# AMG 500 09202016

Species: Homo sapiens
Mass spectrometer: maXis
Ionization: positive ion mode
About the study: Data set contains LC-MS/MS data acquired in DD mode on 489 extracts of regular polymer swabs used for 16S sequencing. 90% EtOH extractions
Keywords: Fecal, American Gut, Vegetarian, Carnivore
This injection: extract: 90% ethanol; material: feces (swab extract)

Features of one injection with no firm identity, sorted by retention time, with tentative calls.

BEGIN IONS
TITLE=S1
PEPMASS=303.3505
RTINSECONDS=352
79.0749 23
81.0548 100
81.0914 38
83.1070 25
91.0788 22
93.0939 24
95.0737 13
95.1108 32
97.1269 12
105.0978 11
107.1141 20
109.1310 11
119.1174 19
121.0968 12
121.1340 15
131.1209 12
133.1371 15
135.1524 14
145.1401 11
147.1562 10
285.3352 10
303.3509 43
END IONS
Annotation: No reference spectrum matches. Formula: undetermined.

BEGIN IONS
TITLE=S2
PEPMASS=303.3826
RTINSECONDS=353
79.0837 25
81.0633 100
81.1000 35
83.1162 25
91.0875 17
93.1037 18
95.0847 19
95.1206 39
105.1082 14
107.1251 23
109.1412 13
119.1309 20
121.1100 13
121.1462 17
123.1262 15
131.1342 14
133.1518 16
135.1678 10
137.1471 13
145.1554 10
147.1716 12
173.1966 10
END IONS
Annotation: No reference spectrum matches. Formula: undetermined. Small ions: 91.0875 C3H11N2O+.

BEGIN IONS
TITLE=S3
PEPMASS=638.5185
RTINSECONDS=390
89.0590 3
133.0846 5
171.1386 10 C10H19O2+
199.1694 32 C12H23O2+
200.1730 4
227.2005 14 C14H27O2+
311.2950 100 C20H39O2+
312.2973 20
593.4635 9 C32H65O9+ (C2H7N lost)
594.4661 3
638.5200 60 C34H72NO9+ (precursor)
END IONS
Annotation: Likely CCCCCCCCCCCCCCCCCC(=O)OCCOCCOCCOCCOCCOCCOCCOCC or a close isomer (C34H68O9, [M+NH4]+).
Chance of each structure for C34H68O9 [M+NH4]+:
  CCCCCCCCCCCCCCCCCC(=O)OCCOCCOCCOCCOCCOCCOCCOCC, p=72%
  not listed, p=28%

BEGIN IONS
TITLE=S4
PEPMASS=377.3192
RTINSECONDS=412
81.0696 19 C6H9+
83.0836 16
95.0844 10 C7H11+
105.0716 6 C8H9+
121.1006 9 C9H13+
125.1319 38 C9H17+
129.0674 12
141.0713 11 C11H9+
143.0857 9 C11H11+
157.1025 22 C12H13+
177.1673 8
183.1116 10
198.1340 7
199.1548 6
205.0964 7
207.1159 7 C16H15+ (C12H26 lost)
209.1309 10 C16H17+ (C12H24 lost)
227.2020 12
251.1772 18 C19H23+ (C9H18 lost)
253.1943 11 C19H25+ (C9H16 lost)
293.2261 9 C22H29+ (C6H12 lost)
377.3200 100 C28H41+ (precursor)
END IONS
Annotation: Composition C28H41+; not identified further. Class: Steroids and steroid derivatives. This scan alone may not settle the call.

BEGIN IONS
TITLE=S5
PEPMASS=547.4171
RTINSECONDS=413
81.0697 4
143.1083 4
171.1373 93 C10H19O2+
172.1415 5
227.2005 100 C14H27O2+
228.2040 12
END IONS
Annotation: [M+H]+ of C30H58O8; a weak lead is CCCCCCCCCCCC(=O)OCCOCCOCCOCCOCCOC(=O)CCCCCCC or something close to it. Class: Glycerolipids.
Chance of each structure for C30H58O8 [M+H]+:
  CCCCCCCCCCCC(=O)OCCOCCOCCOCCOCCOC(=O)CCCCCCC, p=69%
  CCCCCCCCCCCC(=O)OCCOCCOCCOCCOCCOC(=O)C(CC)CCCC, p=8%
  not listed, p=23%

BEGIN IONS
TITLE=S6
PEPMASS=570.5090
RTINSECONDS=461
81.0699 10 C6H9+
93.0692 9 C7H9+
119.0849 14 C9H11+
121.1020 12 C9H13+
131.0844 8 C10H11+
143.0864 13 C11H11+
145.1007 11 C11H13+
185.1342 10 C14H17+
211.1465 17 C16H19+
245.2268 9 C18H29+
262.2577 17
280.2674 31
298.2749 20 C18H36NO2+
299.2790 11
316.2860 8 C18H38NO3+
338.2704 8
516.4733 8 C34H62NO2+ (3 H2O lost)
534.4861 23 C34H64NO3+ (2 H2O lost)
552.4988 100 C34H66NO4+ (H2O lost)
553.5024 36
568.4398 9
570.5049 31 C34H68NO5+ (precursor)
END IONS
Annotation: Tentatively the lipid Cer 34:1;O4 (C34H67NO5, [M+H]+).

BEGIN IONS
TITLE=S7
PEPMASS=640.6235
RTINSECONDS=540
252.2696 17 C17H34N+
264.2689 100 C18H34N+
265.2703 12
282.2791 23 C18H36NO+
283.2838 5
300.2902 10 C18H38NO2+
311.2966 6 C20H39O2+
318.2986 9 C18H40NO3+
340.3654 6
357.2812 21
358.2854 7
590.5912 11 C39H76NO2+ (CH6O2 lost)
602.5873 31
603.5948 8
604.5945 8
620.5979 37
621.5982 14
622.6150 57 C40H80NO3+ (H2O lost)
623.6180 26
637.5034 78
638.5107 29
640.6237 51 C40H82NO4+ (precursor)
END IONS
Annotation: Tentatively the lipid Cer 40:0;O3 (C40H81NO4, [M+H]+).
